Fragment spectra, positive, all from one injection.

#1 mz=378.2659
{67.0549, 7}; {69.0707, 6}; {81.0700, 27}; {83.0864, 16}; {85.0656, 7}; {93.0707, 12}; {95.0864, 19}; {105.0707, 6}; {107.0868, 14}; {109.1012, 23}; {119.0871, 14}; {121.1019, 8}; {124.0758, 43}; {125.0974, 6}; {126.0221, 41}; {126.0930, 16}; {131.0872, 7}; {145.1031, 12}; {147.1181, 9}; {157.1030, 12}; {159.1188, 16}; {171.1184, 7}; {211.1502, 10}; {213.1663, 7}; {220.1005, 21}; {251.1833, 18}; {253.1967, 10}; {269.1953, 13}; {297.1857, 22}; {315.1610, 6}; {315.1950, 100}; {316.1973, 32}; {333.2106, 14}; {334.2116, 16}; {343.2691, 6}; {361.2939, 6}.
Ion formula probably C22H36NO4+. (p = 0.54). Retention time: 3.9 min.
Peak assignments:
  m/z 67.0549 C5H7+
  m/z 69.0707 C5H9+
  m/z 81.0700 C6H9+
  m/z 83.0864 C6H11+
  m/z 85.0656 C5H9O+
  m/z 93.0707 C7H9+
  m/z 95.0864 C7H11+
  m/z 105.0707 C8H9+
  m/z 107.0868 C8H11+
  m/z 109.1012 C8H13+
  m/z 121.1019 C9H13+
  m/z 124.0758 C7H10NO+
  m/z 125.0974 C8H13O+
  m/z 147.1181 C11H15+
  m/z 253.1967 C19H25+ loss of C3H11NO4
  m/z 297.1857 C20H25O2+ loss of C2H11NO2
  m/z 315.1950 C20H27O3+ loss of C2H9NO

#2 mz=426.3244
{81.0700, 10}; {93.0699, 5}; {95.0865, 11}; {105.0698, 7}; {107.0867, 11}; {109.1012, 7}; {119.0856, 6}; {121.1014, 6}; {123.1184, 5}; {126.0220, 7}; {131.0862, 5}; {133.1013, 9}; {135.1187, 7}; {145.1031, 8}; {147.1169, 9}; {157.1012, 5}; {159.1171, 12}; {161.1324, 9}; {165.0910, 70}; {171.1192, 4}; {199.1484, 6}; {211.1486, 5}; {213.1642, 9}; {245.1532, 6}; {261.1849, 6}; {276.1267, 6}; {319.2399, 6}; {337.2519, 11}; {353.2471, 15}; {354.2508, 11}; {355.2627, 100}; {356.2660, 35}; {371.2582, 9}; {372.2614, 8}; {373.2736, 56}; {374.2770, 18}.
[M+NH4]+ of C24H40O5; best candidate, uncertain: Muricholic acid, CC(CCC(=O)O)C1CCC2C3C(O)C(O)C4CC(O)CCC4(C)C3CCC12C. Class: Steroids and steroid derivatives. A better scan would help confirm this. (p = 0.67). Retention time: 3.8 min.
Peak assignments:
  m/z 81.0700 C6H9+
  m/z 93.0699 C7H9+
  m/z 95.0865 C7H11+
  m/z 105.0698 C8H9+
  m/z 107.0867 C8H11+
  m/z 109.1012 C8H13+
  m/z 119.0856 C9H11+
  m/z 121.1014 C9H13+
  m/z 131.0862 C10H11+
  m/z 133.1013 C10H13+
  m/z 147.1169 C11H15+
  m/z 157.1012 C12H13+
  m/z 159.1171 C12H15+
  m/z 161.1324 C12H17+
  m/z 165.0910 C10H13O2+
  m/z 199.1484 C15H19+
  m/z 211.1486 C16H19+
  m/z 213.1642 C16H21+
  m/z 337.2519 C24H33O+ loss of H11NO4
  m/z 355.2627 C24H35O2+ loss of H9NO3
  m/z 373.2736 C24H37O3+ loss of 2 H2O + NH3
Structure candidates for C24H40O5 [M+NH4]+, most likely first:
  Muricholic acid, CC(CCC(=O)O)C1CCC2C3C(O)C(O)C4CC(O)CCC4(C)C3CCC12C: 0.67
  CC(CCC(=O)O)C1CCC2C3C(O)CC4CC(O)CCC4(C)C3C(O)CC12C: 0.04
  something else: 0.29

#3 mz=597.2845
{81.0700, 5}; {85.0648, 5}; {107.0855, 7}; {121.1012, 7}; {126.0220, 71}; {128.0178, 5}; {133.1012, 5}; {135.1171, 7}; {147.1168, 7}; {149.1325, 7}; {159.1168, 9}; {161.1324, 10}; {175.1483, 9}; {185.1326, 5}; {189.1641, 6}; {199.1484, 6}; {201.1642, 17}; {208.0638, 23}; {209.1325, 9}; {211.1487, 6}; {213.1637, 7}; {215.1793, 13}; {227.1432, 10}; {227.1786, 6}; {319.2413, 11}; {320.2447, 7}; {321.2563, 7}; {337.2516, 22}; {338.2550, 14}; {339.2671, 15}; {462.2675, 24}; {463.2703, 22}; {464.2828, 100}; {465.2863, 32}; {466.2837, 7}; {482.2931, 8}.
Tentatively Taurochenodeoxycholic acid 3-sulfate, CC(CCC(=O)NCCS(=O)(=O)O)C1CCC2C3C(O)CC4CC(OS(=O)(=O)O)CCC4(C)C3CCC12C or a related isomer (C26H45NO9S2, [M+NH4]+). (p = 0.58). Retention time: 3.9 min.
Peak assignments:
  m/z 81.0700 C6H9+
  m/z 85.0648 C5H9O+
  m/z 107.0855 C8H11+
  m/z 121.1012 C9H13+
  m/z 126.0220 C2H8NO3S+
  m/z 133.1012 C10H13+
  m/z 135.1171 C10H15+
  m/z 147.1168 C11H15+
  m/z 149.1325 C11H17+
  m/z 159.1168 C12H15+
  m/z 161.1324 C12H17+
  m/z 175.1483 C13H19+
  m/z 185.1326 C14H17+
  m/z 189.1641 C14H21+
  m/z 199.1484 C15H19+
  m/z 201.1642 C15H21+
  m/z 208.0638 C7H14NO4S+
  m/z 211.1487 C16H19+
  m/z 213.1637 C16H21+
  m/z 215.1793 C16H23+
  m/z 227.1432 C16H19O+
  m/z 227.1786 C17H23+
  m/z 338.2550 C16H36NO6+
  m/z 463.2703 C23H43O7S+ loss of C3H6N2O2S
  m/z 482.2931 C23H48NO5S2+ loss of C3HNO4
Structure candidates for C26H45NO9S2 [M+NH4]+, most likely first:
  Taurochenodeoxycholic acid 3-sulfate, CC(CCC(=O)NCCS(=O)(=O)O)C1CCC2C3C(O)CC4CC(OS(=O)(=O)O)CCC4(C)C3CCC12C: 0.18
  Taurochenodeoxycholic acid 7-sulfate, CC(CCC(=O)NCCS(=O)(=O)O)C1CCC2C3C(OS(=O)(=O)O)CC4CC(O)CCC4(C)C3CCC12C: 0.04
  something else: 0.78

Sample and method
Organism: Mus musculus
Instrument: Q-Exactive
Preparation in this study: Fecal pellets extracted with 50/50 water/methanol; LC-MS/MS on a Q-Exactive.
Sample: setting: On counter; treatment: room air control; latitude and longitude as deposited: 32.84 N, 117.26 W; material: feces; time: collection 7; extract: 50/50 water/methanol; cage: 3; dose: 8 weeks; genotype: LDLR knockout; medium: high-fat diet
Study: Mouse Fecal Metabolites
MassIVE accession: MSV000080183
